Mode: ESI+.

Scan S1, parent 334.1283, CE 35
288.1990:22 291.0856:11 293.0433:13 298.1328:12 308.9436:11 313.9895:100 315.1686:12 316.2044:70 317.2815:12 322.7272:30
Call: Tentative composition C17H20NO6+. Another ion of the same compound would help confirm this. Much of the strong signal is not assigned to this ion. Elutes at 4529 s.

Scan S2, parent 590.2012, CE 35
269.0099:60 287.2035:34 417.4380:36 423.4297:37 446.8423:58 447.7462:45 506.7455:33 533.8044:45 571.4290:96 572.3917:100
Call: Tentative composition C32H32NO10+. Another ion of the same compound would help confirm this. Much of the strong signal is not assigned to this ion. Elutes at 4532 s.

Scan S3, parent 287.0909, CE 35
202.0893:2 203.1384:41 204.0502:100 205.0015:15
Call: The ion is C16H15O5+. A better scan would help confirm this. Much of the strong signal is not assigned to this ion. Elutes at 4535 s.

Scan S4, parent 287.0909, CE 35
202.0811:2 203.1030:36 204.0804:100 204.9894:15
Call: The ion is C16H15O5+. A better scan would help confirm this. Much of the strong signal is not assigned to this ion. Elutes at 4536 s.

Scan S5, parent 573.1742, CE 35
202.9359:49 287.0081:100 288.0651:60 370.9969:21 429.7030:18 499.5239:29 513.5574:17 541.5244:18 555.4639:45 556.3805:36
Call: The ion is C32H29O10+. Another ion of the same compound would help confirm this. Much of the strong signal is not assigned to this ion. Elutes at 4538 s.

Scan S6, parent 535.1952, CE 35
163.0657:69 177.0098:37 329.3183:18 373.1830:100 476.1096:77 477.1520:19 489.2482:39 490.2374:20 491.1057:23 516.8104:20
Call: Not annotated. Elutes at 4550 s.

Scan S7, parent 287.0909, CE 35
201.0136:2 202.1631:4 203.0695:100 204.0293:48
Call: Tentatively Pabulenol, C=C(C)C(O)COc1c2ccoc2cc2oc(=O)ccc12 or a related isomer (C16H14O5, [M+H]+). Class: Coumarins and derivatives. A better scan would help confirm this. Elutes at 4559 s.
Possible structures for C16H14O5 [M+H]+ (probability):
Oxypeucedanin, CC1(C)OC1COc1c2ccoc2cc2oc(=O)ccc12 (0.29)
Pabulenol, C=C(C)C(O)COc1c2ccoc2cc2oc(=O)ccc12 (0.25)
not listed (0.46)
Peak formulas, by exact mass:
203.0695: C12H11O3+

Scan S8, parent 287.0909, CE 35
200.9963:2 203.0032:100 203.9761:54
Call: The ion is C16H15O5+. A better scan would help confirm this. Much of the strong signal is not assigned to this ion. Elutes at 4561 s.

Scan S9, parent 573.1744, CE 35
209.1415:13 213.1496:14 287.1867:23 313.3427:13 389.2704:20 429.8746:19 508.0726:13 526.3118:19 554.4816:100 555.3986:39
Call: Tentative composition C32H29O10+. Another ion of the same compound would help confirm this. Much of the strong signal is not assigned to this ion. Elutes at 4568 s.

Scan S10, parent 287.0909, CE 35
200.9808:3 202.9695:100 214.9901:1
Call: The ion is C16H15O5+. A better scan would help confirm this. Much of the strong signal is not assigned to this ion. Elutes at 4584 s.

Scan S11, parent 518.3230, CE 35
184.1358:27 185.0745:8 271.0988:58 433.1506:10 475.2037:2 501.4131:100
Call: The ion is C26H49NO7P+. A better scan would help confirm this. Much of the strong signal is not assigned to this ion. Elutes at 4588 s.

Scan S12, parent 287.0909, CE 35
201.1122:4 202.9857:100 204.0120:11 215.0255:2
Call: The ion is C16H15O5+. A better scan would help confirm this. Much of the strong signal is not assigned to this ion. Elutes at 4592 s.

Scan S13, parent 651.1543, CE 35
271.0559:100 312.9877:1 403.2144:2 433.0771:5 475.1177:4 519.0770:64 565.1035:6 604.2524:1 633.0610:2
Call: The ion is C29H31O17+. A better scan would help confirm this. Elutes at 4593 s.

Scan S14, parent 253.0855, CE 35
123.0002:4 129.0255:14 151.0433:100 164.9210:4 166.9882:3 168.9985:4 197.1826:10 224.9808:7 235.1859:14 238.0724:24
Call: Tentative composition C16H13O3+. A better scan would help confirm this. Much of the strong signal is not assigned to this ion. Elutes at 4594 s.

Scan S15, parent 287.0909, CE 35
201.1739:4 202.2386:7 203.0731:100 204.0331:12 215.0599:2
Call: The ion is C16H15O5+. A better scan would help confirm this. Much of the strong signal is not assigned to this ion. Elutes at 4594 s.

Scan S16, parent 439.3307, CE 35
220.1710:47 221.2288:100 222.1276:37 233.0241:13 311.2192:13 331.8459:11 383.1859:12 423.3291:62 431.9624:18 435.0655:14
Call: Tentative composition C28H43N2O2+. Another ion of the same compound would help confirm this. Much of the strong signal is not assigned to this ion. Elutes at 4596 s.

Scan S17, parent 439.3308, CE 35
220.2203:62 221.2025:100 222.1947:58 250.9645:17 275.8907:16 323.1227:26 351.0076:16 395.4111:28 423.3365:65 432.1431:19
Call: Tentative composition C28H43N2O2+. Another ion of the same compound would help confirm this. Much of the strong signal is not assigned to this ion. Elutes at 4598 s.

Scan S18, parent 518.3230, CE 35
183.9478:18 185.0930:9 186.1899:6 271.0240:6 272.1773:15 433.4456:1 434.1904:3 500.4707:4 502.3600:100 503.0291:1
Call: The ion is C26H49NO7P+. A better scan would help confirm this. Much of the strong signal is not assigned to this ion. Elutes at 4599 s.

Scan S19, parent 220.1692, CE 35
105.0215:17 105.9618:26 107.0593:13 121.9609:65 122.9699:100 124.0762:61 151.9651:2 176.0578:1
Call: Tentative composition C14H22NO+. Much of the strong signal is not assigned to this ion. Elutes at 4600 s.

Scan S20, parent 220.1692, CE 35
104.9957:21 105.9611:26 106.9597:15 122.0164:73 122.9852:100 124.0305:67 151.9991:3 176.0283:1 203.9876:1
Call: The ion is C14H22NO+. A better scan would help confirm this. Much of the strong signal is not assigned to this ion. Elutes at 4603 s.

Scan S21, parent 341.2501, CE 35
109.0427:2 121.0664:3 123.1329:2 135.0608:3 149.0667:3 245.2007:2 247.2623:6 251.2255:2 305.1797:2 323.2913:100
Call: Tentative composition C20H37O2S+. A better scan would help confirm this. Much of the strong signal is not assigned to this ion. Elutes at 4611 s.

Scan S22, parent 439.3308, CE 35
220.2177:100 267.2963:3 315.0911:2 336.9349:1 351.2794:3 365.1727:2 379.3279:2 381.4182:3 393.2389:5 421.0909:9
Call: Ranked ion formulas (unconfirmed): C28H43N2O2+ (score 0.12, explains 33%). Elutes at 4614 s.

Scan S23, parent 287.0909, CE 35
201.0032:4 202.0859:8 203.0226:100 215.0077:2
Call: The ion is C16H15O5+. A better scan would help confirm this. Much of the strong signal is not assigned to this ion. Elutes at 4614 s.

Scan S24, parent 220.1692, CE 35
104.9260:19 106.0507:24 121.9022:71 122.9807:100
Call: The ion is C14H22NO+. A better scan would help confirm this. Much of the strong signal is not assigned to this ion. Elutes at 4615 s.

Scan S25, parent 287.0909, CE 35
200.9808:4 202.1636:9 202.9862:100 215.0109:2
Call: The ion is C16H15O5+. A better scan would help confirm this. Much of the strong signal is not assigned to this ion. Elutes at 4616 s.

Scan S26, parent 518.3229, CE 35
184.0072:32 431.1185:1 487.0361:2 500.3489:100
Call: The ion is C26H49NO7P+. A better scan would help confirm this. Much of the strong signal is not assigned to this ion. Elutes at 4619 s.

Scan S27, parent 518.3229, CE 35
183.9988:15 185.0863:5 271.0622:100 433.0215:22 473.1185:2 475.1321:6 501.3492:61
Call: The ion is C26H49NO7P+. A better scan would help confirm this. Elutes at 4621 s.

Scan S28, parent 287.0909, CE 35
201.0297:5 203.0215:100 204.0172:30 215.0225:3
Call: The ion is C16H15O5+. A better scan would help confirm this. Much of the strong signal is not assigned to this ion. Elutes at 4624 s.

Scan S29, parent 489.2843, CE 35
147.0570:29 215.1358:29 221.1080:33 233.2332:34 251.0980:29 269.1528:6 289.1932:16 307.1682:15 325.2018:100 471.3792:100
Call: Tentative composition C28H41O7+. A better scan would help confirm this. Much of the strong signal is not assigned to this ion. Elutes at 4625 s.

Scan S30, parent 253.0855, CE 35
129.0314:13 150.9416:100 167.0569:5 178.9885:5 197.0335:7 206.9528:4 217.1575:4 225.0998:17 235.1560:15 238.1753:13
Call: Tentative composition C16H13O3+. A better scan would help confirm this. Much of the strong signal is not assigned to this ion. Elutes at 4626 s.

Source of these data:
Listed for the study as a whole: Petroselinum crispum, blank sample
Acquired on: LTQ-FT (Thermo Fisher Scientific)
Run details: tissue: shoot; organism: Petroselinum crispum; cultivar: Paramount
Dataset: LC-MS analysis of parsley
Repository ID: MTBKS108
